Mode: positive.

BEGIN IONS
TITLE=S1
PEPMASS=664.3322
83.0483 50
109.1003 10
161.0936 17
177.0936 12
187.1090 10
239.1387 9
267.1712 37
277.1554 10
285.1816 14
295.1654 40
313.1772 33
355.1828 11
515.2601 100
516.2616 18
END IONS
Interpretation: Ion formula probably C34H50NO12+. (p = 0.57). Eluted at 439 s.
Fragment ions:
  m/z 515.2601 C29H39O8+
  m/z 313.1772 C20H25O3+
  m/z 295.1654 C20H23O2+
  m/z 285.1816 C19H25O2+
  m/z 277.1554 C20H21O+
  m/z 267.1712 C19H23O+
  m/z 109.1003 C8H13+
  m/z 83.0483 C5H7O+

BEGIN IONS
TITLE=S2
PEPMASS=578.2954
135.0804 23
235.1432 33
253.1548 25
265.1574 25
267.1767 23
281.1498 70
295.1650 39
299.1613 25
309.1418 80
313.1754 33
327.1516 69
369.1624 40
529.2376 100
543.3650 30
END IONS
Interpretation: Ion formula probably C30H44NO10+. (p = 0.54). Eluted at 410 s.
Fragment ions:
  m/z 529.2376 C29H37O9+ loss of CH7NO
  m/z 299.1613 C19H23O3+
  m/z 281.1498 C19H21O2+
  m/z 265.1574 C19H21O+
  m/z 135.0804 C9H11O+

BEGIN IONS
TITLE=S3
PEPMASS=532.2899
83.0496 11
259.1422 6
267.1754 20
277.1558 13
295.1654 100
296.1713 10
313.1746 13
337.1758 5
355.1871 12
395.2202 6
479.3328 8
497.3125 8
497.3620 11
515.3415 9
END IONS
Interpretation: Ion C29H42NO8+, likely [M+NH4]+ of C29H38O8; structure open. Likely class: Prenol lipids. This scan alone may not settle the call. (p = 0.87). Eluted at 473 s.
Fragment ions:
  m/z 395.2202 C25H31O4+
  m/z 355.1871 C22H27O4+
  m/z 337.1758 C22H25O3+
  m/z 295.1654 C20H23O2+
  m/z 277.1558 C20H21O+
  m/z 267.1754 C19H23O+
  m/z 83.0496 C5H7O+

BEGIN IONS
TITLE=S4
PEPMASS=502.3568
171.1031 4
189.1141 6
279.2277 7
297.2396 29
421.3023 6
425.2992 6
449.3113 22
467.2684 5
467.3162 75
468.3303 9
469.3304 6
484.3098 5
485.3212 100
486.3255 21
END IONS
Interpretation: Ion formula probably C30H48NO5+. This scan alone may not settle the call. (p = 0.86). Eluted at 438 s.
Fragment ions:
  m/z 485.3212 C30H45O5+ loss of NH3
  m/z 467.3162 C30H43O4+ loss of H2O + NH3
  m/z 425.2992 C28H41O3+ loss of C2H7NO2
  m/z 297.2396 C18H33O3+

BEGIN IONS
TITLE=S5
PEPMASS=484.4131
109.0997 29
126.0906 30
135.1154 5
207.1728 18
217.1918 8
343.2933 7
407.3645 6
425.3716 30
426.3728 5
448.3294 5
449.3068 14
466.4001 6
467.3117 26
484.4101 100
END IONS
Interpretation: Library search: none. Candidate ion formulas, none certain: C27H54N3O4+, score 0.54. If right, neutral C27H53N3O4, [M+H]+. Under C27H54N3O4+: fragments: 466.4001 C27H52N3O3+, 425.3716 C25H49N2O3+, 407.3645 C25H47N2O2+, 343.2933 C19H39N2O3+, 217.1918 C11H25N2O2+, 207.1728 C14H23O+, 126.0906 C7H12NO+, 109.0997 C8H13+. Precursor loses H2O to 466.4001. Eluted at 415 s.

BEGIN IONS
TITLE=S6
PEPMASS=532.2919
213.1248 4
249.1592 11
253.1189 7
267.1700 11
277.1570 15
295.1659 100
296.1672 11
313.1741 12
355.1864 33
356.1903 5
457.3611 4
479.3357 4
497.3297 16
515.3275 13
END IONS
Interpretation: Ion C29H42NO8+, likely [M+NH4]+ of C29H38O8; structure open. Likely class: Prenol lipids. (p = 0.87). Eluted at 439 s.
Fragment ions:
  m/z 355.1864 C22H27O4+
  m/z 295.1659 C20H23O2+
  m/z 277.1570 C20H21O+
  m/z 253.1189 C17H17O2+
  m/z 213.1248 C15H17O+

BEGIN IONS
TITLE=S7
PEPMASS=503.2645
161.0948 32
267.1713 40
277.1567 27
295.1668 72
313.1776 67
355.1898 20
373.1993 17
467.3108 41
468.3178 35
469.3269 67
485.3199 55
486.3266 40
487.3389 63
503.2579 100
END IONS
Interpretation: The ion is C28H39O8+. This scan alone may not settle the call. Eluted at 403 s.

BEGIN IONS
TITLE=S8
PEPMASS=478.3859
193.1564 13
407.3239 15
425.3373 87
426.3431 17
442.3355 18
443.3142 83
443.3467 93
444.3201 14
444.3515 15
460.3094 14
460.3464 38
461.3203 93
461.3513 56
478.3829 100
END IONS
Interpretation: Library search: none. Formula: undetermined. Precursor loses H2O + NH3 to 443.3467. Eluted at 410 s.

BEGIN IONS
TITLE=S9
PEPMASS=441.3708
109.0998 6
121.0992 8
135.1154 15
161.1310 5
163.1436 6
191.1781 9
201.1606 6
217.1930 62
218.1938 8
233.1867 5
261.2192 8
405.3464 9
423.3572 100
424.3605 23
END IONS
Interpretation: Ion C30H49O2+, likely [M+H]+ of C30H48O2; structure open. Likely class: Prenol lipids. (p = 0.82). Eluted at 430 s.
Fragment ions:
  m/z 423.3572 C30H47O+ loss of H2O
  m/z 405.3464 C30H45+ loss of 2 H2O
  m/z 261.2192 C18H29O+
  m/z 233.1867 C16H25O+
  m/z 217.1930 C16H25+
  m/z 109.0998 C8H13+

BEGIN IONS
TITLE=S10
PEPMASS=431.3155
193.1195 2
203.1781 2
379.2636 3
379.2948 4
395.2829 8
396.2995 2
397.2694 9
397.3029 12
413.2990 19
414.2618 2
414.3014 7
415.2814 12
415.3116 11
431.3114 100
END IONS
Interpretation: Ion formula probably C27H43O4+. Eluted at 419 s.

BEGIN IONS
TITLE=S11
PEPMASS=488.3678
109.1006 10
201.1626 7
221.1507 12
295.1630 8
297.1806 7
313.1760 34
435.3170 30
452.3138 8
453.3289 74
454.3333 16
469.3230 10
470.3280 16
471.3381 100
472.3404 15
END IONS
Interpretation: The ion is C30H50NO4+. This scan alone may not settle the call. Eluted at 440 s.

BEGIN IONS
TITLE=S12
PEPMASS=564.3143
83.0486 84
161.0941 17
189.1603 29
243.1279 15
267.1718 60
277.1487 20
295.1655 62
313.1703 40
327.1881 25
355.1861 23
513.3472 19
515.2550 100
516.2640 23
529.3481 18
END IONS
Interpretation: Ion formula probably C30H46NO9+. (p = 0.80). Eluted at 462 s.
Fragment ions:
  m/z 516.2640 C28H38NO8+ loss of C2H8O
  m/z 355.1861 C22H27O4+
  m/z 295.1655 C20H23O2+
  m/z 267.1718 C19H23O+
  m/z 161.0941 C11H13O+
  m/z 83.0486 C5H7O+

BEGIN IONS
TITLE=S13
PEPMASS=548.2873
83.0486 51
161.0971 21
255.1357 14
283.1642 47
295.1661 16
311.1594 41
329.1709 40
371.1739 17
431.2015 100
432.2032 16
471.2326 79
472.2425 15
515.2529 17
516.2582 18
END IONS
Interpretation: Ion formula probably C29H42NO9+. (p = 0.55). Eluted at 426 s.
Fragment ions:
  m/z 516.2582 C28H38NO8+ loss of CH4O
  m/z 471.2326 C27H35O7+ loss of C2H7NO2
  m/z 431.2015 C24H31O7+
  m/z 329.1709 C20H25O4+
  m/z 295.1661 C20H23O2+
  m/z 255.1357 C17H19O2+
  m/z 161.0971 C11H13O+
  m/z 83.0486 C5H7O+

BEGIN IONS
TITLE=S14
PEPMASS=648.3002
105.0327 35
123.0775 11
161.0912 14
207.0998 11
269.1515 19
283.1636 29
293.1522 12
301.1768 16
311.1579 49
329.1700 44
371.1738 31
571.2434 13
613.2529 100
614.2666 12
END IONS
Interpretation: Ion formula probably C33H46NO12+. (p = 0.70). Eluted at 468 s.
Fragment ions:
  m/z 301.1768 C19H25O3+
  m/z 293.1522 C20H21O2+
  m/z 269.1515 C18H21O2+
  m/z 207.0998 C12H15O3+
  m/z 105.0327 C7H5O+

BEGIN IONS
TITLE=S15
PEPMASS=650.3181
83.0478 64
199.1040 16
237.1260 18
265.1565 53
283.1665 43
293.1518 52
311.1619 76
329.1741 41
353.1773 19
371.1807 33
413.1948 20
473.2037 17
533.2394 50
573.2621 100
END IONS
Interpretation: Ion formula probably C33H48NO12+. (p = 0.57). Eluted at 410 s.
Fragment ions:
  m/z 573.2621 C31H41O10+ loss of C2H7NO2
  m/z 533.2394 C28H37O10+
  m/z 473.2037 C22H33O11+
  m/z 413.1948 C24H29O6+
  m/z 371.1807 C22H27O5+
  m/z 329.1741 C20H25O4+
  m/z 311.1619 C20H23O3+
  m/z 293.1518 C20H21O2+
  m/z 283.1665 C19H23O2+
  m/z 265.1565 C19H21O+
  m/z 237.1260 C17H17O+
  m/z 83.0478 C5H7O+

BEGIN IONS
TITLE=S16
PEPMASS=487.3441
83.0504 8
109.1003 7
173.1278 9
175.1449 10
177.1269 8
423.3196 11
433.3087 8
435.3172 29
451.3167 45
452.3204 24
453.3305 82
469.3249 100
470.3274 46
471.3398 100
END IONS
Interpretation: The ion is C30H47O5+. Much of the strong signal is not assigned to this ion. Eluted at 432 s.

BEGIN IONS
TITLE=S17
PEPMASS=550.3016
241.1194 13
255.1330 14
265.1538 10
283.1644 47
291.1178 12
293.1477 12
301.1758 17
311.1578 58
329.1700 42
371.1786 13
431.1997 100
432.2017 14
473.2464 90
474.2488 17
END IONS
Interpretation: The ion is C29H44NO9+. Eluted at 452 s.

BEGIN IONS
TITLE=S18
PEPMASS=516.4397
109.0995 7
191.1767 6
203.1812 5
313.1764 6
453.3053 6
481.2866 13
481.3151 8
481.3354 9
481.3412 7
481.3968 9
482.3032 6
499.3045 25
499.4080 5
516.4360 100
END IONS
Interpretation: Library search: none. Formula: undetermined. Eluted at 409 s.

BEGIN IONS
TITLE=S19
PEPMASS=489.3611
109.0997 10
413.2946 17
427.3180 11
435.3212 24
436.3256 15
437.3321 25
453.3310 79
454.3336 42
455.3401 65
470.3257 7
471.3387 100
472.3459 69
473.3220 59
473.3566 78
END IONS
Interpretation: Ion formula probably C30H49O5+. This scan alone may not settle the call. Much of the strong signal is not assigned to this ion. Eluted at 431 s.

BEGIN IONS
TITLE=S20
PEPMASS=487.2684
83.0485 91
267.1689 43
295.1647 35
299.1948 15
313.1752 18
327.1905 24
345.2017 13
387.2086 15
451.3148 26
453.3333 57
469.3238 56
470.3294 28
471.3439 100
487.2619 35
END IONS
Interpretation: Ion formula probably C28H39O7+. Much of the strong signal is not assigned to this ion. Eluted at 427 s.

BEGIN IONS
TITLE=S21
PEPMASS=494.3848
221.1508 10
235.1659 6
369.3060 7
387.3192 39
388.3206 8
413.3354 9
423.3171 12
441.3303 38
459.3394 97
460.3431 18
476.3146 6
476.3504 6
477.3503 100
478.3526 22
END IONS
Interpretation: Ion formula probably C29H52NO5+. This scan alone may not settle the call. Much of the strong signal is not assigned to this ion. Eluted at 456 s.

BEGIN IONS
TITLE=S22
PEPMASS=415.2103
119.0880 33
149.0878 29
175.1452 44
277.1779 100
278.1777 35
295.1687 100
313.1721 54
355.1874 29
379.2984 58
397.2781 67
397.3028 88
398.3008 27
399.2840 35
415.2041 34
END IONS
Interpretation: Ion formula probably C24H31O6+. Eluted at 447 s.

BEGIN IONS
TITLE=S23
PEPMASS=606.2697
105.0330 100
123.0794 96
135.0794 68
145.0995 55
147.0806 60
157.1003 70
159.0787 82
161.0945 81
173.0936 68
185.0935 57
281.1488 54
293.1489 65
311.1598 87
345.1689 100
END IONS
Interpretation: Ion formula probably C32H41NNaO9+. This ion alone may not settle the call. (p = 0.79). Eluted at 421 s.
Fragment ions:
  m/z 311.1598 C18H24NaO3+
  m/z 293.1489 C18H22NaO2+
  m/z 281.1488 C17H22NaO2+
  m/z 173.0936 C10H14NaO+
  m/z 147.0806 C10H11O+
  m/z 105.0330 C7H5O+

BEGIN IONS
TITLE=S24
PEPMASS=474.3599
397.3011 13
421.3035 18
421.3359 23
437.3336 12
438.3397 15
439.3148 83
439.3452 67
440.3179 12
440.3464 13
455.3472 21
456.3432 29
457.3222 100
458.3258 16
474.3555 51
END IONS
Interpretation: Ion formula probably C29H48NO4+. (p = 0.78). Eluted at 454 s.
Fragment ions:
  m/z 474.3555 precursor
  m/z 456.3432 C29H46NO3+ loss of H2O
  m/z 439.3148 C29H43O3+ loss of H2O + NH3
  m/z 438.3397 C29H44NO2+ loss of 2 H2O

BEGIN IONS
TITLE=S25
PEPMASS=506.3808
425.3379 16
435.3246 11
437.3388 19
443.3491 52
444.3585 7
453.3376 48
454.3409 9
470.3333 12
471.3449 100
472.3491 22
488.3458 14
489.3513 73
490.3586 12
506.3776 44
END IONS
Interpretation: Ion formula probably C30H52NO5+. (p = 0.75). Eluted at 475 s.
Fragment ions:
  m/z 506.3776 precursor
  m/z 489.3513 C30H49O5+ loss of NH3
  m/z 471.3449 C30H47O4+ loss of H2O + NH3
  m/z 453.3376 C30H45O3+ loss of 2 H2O + NH3
  m/z 443.3491 C29H47O3+ loss of CH5NO2
  m/z 435.3246 C30H43O2+ loss of H9NO3
  m/z 425.3379 C29H45O2+ loss of CH7NO3

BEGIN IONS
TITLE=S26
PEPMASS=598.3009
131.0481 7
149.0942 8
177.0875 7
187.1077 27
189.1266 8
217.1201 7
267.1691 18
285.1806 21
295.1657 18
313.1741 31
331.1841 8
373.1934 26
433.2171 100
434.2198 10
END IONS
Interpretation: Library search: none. Candidate ion formulas, none certain: C28H49NNaO9S+, score 0.10. Eluted at 433 s.

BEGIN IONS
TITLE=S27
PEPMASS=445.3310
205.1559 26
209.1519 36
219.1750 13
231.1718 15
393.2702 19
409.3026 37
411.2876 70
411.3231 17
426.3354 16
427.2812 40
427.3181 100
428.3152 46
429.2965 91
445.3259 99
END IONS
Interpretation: Ion formula probably C28H45O4+. (p = 0.61). Eluted at 422 s.
Fragment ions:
  m/z 445.3259 precursor
  m/z 429.2965 C27H41O4+ loss of CH4
  m/z 427.3181 C28H43O3+ loss of H2O
  m/z 411.2876 C27H39O3+ loss of CH6O
  m/z 231.1718 C16H23O+
  m/z 219.1750 C15H23O+
  m/z 209.1519 C13H21O2+
  m/z 205.1559 C14H21O+
Possible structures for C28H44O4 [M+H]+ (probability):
  3beta,5alpha,9alpha-trihydroxyergosta-7,22-dien-6-one, CC(C)C(C)C=CC(C)C1CCC2C3=CC(=O)C4(O)CC(O)CCC4(C)C3(O)CCC21C, p=0.13
  none of these, p=0.87

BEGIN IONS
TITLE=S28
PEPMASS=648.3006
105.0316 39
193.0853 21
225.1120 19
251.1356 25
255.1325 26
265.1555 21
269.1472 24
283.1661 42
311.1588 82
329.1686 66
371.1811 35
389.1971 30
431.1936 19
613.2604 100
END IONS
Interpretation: Ion formula probably C33H46NO12+. (p = 0.81). Eluted at 446 s.
Fragment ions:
  m/z 613.2604 C33H41O11+ loss of H2O + NH3
  m/z 371.1811 C22H27O5+
  m/z 283.1661 C19H23O2+
  m/z 265.1555 C19H21O+
  m/z 225.1120 C12H17O4+
  m/z 193.0853 C11H13O3+
  m/z 105.0316 C7H5O+

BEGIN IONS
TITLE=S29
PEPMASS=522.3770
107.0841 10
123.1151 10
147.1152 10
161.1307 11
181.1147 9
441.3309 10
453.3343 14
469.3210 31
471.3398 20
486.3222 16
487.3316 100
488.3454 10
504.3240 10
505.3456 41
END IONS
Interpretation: The ion is C30H52NO6+. This scan alone may not settle the call. Eluted at 428 s.

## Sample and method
Source given for the study: eudicotyledons
Instrument: Maxis II q-TOF
Preparation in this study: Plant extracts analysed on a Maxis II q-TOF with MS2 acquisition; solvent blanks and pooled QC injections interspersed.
Project: Various plant parts
